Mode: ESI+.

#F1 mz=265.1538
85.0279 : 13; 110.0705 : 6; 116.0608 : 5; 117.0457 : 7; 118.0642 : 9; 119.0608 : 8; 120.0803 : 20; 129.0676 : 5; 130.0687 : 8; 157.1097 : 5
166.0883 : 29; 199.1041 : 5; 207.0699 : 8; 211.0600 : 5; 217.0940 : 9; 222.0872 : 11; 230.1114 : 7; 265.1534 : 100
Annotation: Best ion formula, uncertain: C14H21N2O3+. A better scan would help confirm this. Elutes at 3.6 min.

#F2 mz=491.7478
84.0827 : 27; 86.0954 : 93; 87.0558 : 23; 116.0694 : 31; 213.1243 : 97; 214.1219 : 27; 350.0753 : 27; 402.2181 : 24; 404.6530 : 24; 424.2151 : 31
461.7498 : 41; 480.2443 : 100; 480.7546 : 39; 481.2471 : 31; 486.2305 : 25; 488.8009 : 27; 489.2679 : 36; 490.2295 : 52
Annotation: By mass alone: 116.0694 C5H10NO2+, 87.0558 C3H7N2O+, 86.0954 C5H12N+. Possible markers: 86.0954 (leucine or isoleucine immonium). Elutes at 3.6 min.

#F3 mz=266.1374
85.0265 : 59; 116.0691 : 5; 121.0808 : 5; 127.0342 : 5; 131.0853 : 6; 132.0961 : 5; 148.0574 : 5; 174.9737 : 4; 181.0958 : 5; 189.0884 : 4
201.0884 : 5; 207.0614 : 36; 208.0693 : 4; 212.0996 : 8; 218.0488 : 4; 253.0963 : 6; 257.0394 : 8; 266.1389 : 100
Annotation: Best ion formula, uncertain: C14H20NO4+. Estimated probability 0.89. Elutes at 3.6 min.
Assigned peaks: 266.1389: precursor | 201.0884: C13H13O2+ loss of CH7NO2 | 189.0884: C12H13O2+ loss of C2H7NO2 | 131.0853: C10H11+ loss of C4H9NO4 | 116.0691: C5H10NO2+ loss of C9H10O2 | 85.0265: C4H5O2+ loss of C10H15NO2

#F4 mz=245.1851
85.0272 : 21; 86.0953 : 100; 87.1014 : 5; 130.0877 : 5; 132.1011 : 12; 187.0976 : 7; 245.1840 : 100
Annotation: Best ion formula, uncertain: C12H25N2O3+. A better scan would help confirm this. Estimated probability 0.89. Elutes at 3.7 min.
Assigned peaks: 245.1840: precursor | 132.1011: C6H14NO2+ loss of C6H11NO | 86.0953: C5H12N+ loss of C7H13NO3 | 85.0272: C4H5O2+ loss of C8H20N2O

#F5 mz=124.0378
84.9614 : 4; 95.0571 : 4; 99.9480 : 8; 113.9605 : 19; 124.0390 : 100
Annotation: Reads as inorganic or metal-containing ion. A better scan would help confirm this. Estimated probability 0.56. Elutes at 3.7 min.

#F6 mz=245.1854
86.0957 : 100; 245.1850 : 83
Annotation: [M+H]+ of C12H24N2O3; a weak lead is Leucylleucine, CC(C)CC(N)C(=O)NC(CC(C)C)C(=O)O or something close to it. Likely class: Carboxylic acids and derivatives. Estimated probability 0.56. Elutes at 3.7 min.
Assigned peaks: 245.1850: precursor | 86.0957: C5H12N+ loss of C7H13NO3
Structure candidates for C12H24N2O3 [M+H]+, most likely first: 0.56 Leucylleucine, CC(C)CC(N)C(=O)NC(CC(C)C)C(=O)O | 0.05 H-Leu-Ile-OH, CCC(C)C(NC(=O)C(N)CC(C)C)C(=O)O | 0.04 H-Ile-Leu-OH, CCC(C)C(N)C(=O)NC(CC(C)C)C(=O)O | 0.03 Isoleucylisoleucine, CCC(C)C(N)C(=O)NC(C(=O)O)C(C)CC | 0.32 something else

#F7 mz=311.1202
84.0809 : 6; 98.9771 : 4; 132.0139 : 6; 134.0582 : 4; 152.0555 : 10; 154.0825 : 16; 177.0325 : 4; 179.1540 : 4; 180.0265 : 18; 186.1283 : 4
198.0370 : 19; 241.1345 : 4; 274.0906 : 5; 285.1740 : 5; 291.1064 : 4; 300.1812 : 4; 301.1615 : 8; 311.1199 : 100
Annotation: Likely formula C12H20N2O6 ([M+Na]+, ion C12H20N2NaO6+). Another ion of the same compound would help confirm this. Estimated probability 0.76. Elutes at 3.7 min.
Assigned peaks: 311.1199: precursor | 180.0265: C6H7NNaO4+ loss of C6H13NO2 | 154.0825: C6H13NNaO2+ loss of C6H7NO4 | 152.0555: C4H10NO5+ loss of C8H10NNaO | 84.0809: C5H10N+

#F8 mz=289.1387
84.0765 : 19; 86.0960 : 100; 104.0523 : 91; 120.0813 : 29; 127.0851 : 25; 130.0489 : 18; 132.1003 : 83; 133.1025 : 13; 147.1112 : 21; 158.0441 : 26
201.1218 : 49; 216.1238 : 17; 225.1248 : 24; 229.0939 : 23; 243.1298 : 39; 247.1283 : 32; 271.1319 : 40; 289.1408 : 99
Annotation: Likely formula C12H20N2O6 ([M+H]+, ion C12H21N2O6+). Likely class: Carboxylic acids and derivatives. Estimated probability 0.82. Elutes at 3.7 min.
Assigned peaks: 289.1408: precursor | 247.1283: C10H19N2O5+ loss of C2H2O | 216.1238: C10H18NO4+ loss of C2H3NO2 | 201.1218: C9H17N2O3+ loss of C3H4O3 | 158.0441: C6H8NO4+ loss of C6H13NO2 | 147.1112: C6H15N2O2+ loss of C6H6O4 | 132.1003: C6H14NO2+ loss of C6H7NO4 | 130.0489: C5H8NO3+ loss of C7H13NO3 | 127.0851: C6H11N2O+ loss of C6H10O5 | 120.0813: C8H10N+ loss of C4H11NO6 | 86.0960: C5H12N+
Structure candidates for C12H20N2O6 [M+H]+, most likely first: 0.06 2-[[(2S)-2-acetamido-3-carboxypropanoyl]amino]hexanoic acid, CCCCC(NC(=O)C(CC(=O)O)NC(C)=O)C(=O)O | 0.05 CC(=O)NC(CC(=O)NC(CC(C)C)C(=O)O)C(=O)O (in silico) | 0.89 something else

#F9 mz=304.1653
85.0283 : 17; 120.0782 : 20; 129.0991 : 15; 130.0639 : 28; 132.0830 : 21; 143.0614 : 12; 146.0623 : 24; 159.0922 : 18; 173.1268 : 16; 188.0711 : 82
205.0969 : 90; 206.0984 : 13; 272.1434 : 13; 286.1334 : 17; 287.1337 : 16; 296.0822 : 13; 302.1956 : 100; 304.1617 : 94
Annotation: Best ion formula, uncertain: C16H22N3O3+. Elutes at 3.8 min.

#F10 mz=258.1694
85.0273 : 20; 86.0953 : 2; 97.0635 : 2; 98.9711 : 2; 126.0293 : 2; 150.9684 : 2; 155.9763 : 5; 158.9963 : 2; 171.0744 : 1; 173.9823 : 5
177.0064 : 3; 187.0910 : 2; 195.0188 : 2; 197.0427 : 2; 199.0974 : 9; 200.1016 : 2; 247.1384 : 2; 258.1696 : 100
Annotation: Likely formula C13H23NO4 ([M+H]+, ion C13H24NO4+). Elutes at 3.8 min.

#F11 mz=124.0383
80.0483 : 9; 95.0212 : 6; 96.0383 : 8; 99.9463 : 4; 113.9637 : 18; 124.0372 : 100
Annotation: Reads as inorganic or metal-containing ion. A better scan would help confirm this. Estimated probability 0.76. Elutes at 3.8 min.

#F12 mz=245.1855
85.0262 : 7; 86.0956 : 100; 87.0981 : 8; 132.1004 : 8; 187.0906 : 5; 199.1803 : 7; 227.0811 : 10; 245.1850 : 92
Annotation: Likely formula C12H24N2O3 ([M+H]+, ion C12H25N2O3+). Likely class: Carboxylic acids and derivatives. A better scan would help confirm this. Estimated probability 0.77. Elutes at 3.8 min.
Assigned peaks: 245.1850: precursor | 199.1803: C11H23N2O+ loss of CH2O2 | 132.1004: C6H14NO2+ loss of C6H11NO | 86.0956: C5H12N+ loss of C7H13NO3

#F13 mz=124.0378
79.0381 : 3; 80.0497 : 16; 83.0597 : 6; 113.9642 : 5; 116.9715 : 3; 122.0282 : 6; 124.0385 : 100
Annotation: Reads as inorganic or metal-containing ion. A better scan would help confirm this. Estimated probability 0.77. Elutes at 3.8 min.

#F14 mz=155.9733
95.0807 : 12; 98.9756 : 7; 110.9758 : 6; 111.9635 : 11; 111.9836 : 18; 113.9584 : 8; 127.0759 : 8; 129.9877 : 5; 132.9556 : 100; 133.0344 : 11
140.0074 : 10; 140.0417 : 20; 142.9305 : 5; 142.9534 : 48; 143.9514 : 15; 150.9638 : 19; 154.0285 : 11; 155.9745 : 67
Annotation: Reads as inorganic or metal-containing ion. Estimated probability 0.80. Elutes at 3.8 min.

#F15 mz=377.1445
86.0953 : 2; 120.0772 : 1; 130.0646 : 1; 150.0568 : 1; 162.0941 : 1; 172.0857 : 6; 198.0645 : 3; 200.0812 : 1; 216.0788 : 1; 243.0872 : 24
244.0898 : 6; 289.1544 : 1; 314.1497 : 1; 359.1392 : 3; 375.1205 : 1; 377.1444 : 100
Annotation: Tentatively Riboflavin, Cc1cc2nc3c(=O)[nH]c(=O)nc-3n(CC(O)C(O)C(O)CO)c2cc1C (C17H20N4O6, [M+H]+). Likely class: Pteridines and derivatives. Estimated probability 0.68. Elutes at 3.9 min.
Assigned peaks: 377.1444: precursor | 289.1544: C16H21N2O3+ loss of CN2O3 | 216.0788: C16H10N+ loss of CH11N3O6 | 200.0812: C11H10N3O+ loss of C6H11NO5 | 198.0645: C11H8N3O+ loss of C6H13NO5 | 172.0857: C10H10N3+ | 130.0646: C9H8N+ | 86.0953: C5H12N+
Structure candidates for C17H20N4O6 [M+H]+, most likely first: 0.68 Riboflavin, Cc1cc2nc3c(=O)[nH]c(=O)nc-3n(CC(O)C(O)C(O)CO)c2cc1C | 0.32 something else

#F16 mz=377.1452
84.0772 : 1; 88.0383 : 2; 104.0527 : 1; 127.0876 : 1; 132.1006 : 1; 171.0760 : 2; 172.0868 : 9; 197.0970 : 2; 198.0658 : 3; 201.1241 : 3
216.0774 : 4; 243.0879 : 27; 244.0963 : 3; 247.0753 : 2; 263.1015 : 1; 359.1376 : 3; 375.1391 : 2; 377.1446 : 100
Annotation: [M+H]+ of C17H20N4O6, probably Riboflavin, Cc1cc2nc3c(=O)[nH]c(=O)nc-3n(CC(O)C(O)C(O)CO)c2cc1C. Likely class: Pteridines and derivatives. Estimated probability 0.76. Elutes at 3.9 min.
Assigned peaks: 377.1446: precursor | 263.1015: C13H15N2O4+ loss of C4H6N2O2 | 244.0963: C14H14NO3+ loss of C3H7N3O3 | 198.0658: C11H8N3O+ loss of C6H13NO5 | 172.0868: C10H10N3+ | 171.0760: C7H11N2O3+ | 132.1006: C6H14NO2+ | 88.0383: C3H6NO2+
Structure candidates for C17H20N4O6 [M+H]+, most likely first: 0.76 Riboflavin, Cc1cc2nc3c(=O)[nH]c(=O)nc-3n(CC(O)C(O)C(O)CO)c2cc1C | 0.07 Cc1cc2nc(-c3nnco3)c(=O)n(CC(O)C(O)C(O)CO)c2cc1C | 0.05 Cc1cc2nc3[nH]c(=O)n(CC(O)C(O)C(O)CO)c(=O)c3nc2cc1C | 0.05 Cc1cccc2c1nc1c(=O)n(C)c(=O)nc-1n2CC(O)C(O)C(O)CO | 0.07 something else

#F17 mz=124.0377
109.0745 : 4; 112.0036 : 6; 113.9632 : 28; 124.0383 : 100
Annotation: Reads as inorganic or metal-containing ion. A better scan would help confirm this. Estimated probability 0.77. Elutes at 3.9 min.

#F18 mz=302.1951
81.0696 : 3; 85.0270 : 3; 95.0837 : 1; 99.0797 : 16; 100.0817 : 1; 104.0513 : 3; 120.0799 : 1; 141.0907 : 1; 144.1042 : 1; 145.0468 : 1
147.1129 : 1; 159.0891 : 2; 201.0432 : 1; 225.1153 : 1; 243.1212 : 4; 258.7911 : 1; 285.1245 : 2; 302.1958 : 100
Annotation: Likely formula C15H27NO5 ([M+H]+, ion C15H28NO5+). Estimated probability 0.89. Elutes at 3.9 min.
Assigned peaks: 302.1958: precursor | 243.1212: C12H19O5+ loss of C3H9N | 141.0907: C8H13O2+ loss of C7H15NO3 | 120.0799: C8H10N+ loss of C7H18O5 | 99.0797: C6H11O+ | 95.0837: C7H11+ | 85.0270: C4H5O2+ | 81.0696: C6H9+
Structure candidates for C15H27NO5 [M+H]+, most likely first: 0.12 CC1CCCC(CC(=O)OC(CC(=O)[O-])C[N+](C)(C)C)O1 (in silico) | 0.03 CCC1CCC(CC(=O)OC(CC(=O)[O-])C[N+](C)(C)C)O1 (in silico) | 0.85 something else

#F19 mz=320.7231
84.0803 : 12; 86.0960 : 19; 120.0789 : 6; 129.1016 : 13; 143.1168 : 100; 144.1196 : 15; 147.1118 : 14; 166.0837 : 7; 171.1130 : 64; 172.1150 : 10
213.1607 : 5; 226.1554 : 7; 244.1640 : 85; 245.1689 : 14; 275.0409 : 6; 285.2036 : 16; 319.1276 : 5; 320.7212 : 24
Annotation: By mass alone: 86.0960 C5H12N+, 84.0803 C5H10N+. Possible markers: 86.0960 (leucine or isoleucine immonium). Elutes at 3.9 min.

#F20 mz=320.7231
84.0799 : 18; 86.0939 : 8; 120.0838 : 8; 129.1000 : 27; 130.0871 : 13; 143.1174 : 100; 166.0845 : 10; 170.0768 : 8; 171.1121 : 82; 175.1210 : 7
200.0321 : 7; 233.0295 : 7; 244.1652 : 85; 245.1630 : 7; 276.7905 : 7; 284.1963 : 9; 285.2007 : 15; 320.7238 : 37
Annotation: By mass alone: 84.0799 C5H10N+. Possible markers: 84.0799 (lysine or pipecolate immonium). Elutes at 3.9 min.

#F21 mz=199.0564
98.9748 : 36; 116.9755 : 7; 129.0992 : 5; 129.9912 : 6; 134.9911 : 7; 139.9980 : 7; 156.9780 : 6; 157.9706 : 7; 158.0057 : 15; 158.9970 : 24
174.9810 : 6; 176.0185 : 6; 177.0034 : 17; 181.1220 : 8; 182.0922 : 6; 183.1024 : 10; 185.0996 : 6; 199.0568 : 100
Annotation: Best ion formula, uncertain: C7H12NaO5+. Another ion of the same compound would help confirm this. Some main peaks are unassigned, so the spectrum may be mixed. Elutes at 4.0 min.

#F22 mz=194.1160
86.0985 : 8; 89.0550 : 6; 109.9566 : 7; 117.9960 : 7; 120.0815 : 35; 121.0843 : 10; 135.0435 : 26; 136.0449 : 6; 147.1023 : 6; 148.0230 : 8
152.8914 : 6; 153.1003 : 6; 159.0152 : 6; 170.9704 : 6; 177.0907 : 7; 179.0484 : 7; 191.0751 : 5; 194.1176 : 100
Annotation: The ion is C11H16NO2+. A better scan would help confirm this. Elutes at 4.0 min.

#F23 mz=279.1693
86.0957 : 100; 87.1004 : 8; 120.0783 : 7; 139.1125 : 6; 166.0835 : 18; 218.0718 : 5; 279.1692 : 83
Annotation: Likely formula C15H22N2O3 ([M+H]+, ion C15H23N2O3+). A better scan would help confirm this. Estimated probability 0.84. Elutes at 4.0 min.
Assigned peaks: 279.1692: precursor | 86.0957: C5H12N+ loss of C10H11NO3
Structure candidates for C15H22N2O3 [M+H]+, most likely first: 0.13 H-Leu-Phe-OH, CC(C)CC(N)C(=O)NC(Cc1ccccc1)C(=O)O | 0.03 H-Ile-Phe, CCC(C)C(N)C(=O)NC(Cc1ccccc1)C(=O)O | 0.84 something else

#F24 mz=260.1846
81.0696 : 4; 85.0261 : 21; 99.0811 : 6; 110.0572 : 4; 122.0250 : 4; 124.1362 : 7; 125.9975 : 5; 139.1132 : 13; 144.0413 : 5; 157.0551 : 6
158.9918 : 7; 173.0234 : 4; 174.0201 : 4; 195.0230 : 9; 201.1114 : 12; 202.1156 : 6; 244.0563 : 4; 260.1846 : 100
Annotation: The ion is C13H26NO4+. A better scan would help confirm this. Elutes at 4.0 min.

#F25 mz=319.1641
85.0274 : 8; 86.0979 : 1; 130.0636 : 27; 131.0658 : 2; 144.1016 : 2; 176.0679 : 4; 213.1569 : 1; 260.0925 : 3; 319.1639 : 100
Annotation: Tentatively C[N+](C)(C)CC(CC(=O)[O-])OC(=O)Cc1c[nH]c2ccccc12 (C17H22N2O4, [M+H]+). Estimated probability 0.60. Elutes at 4.0 min.
Assigned peaks: 319.1639: precursor | 260.0925: C14H14NO4+ loss of C3H9N | 144.1016: C7H14NO2+ loss of C10H9NO2 | 130.0636: C9H8N+ loss of C8H15NO4 | 85.0274: C4H5O2+
Structure candidates for C17H22N2O4 [M+H]+, most likely first: 0.60 C[N+](C)(C)CC(CC(=O)[O-])OC(=O)Cc1c[nH]c2ccccc12 | 0.40 something else

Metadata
Source: Mus musculus
Instrument: maXis
Health: autism spectrum disorder model
Dataset: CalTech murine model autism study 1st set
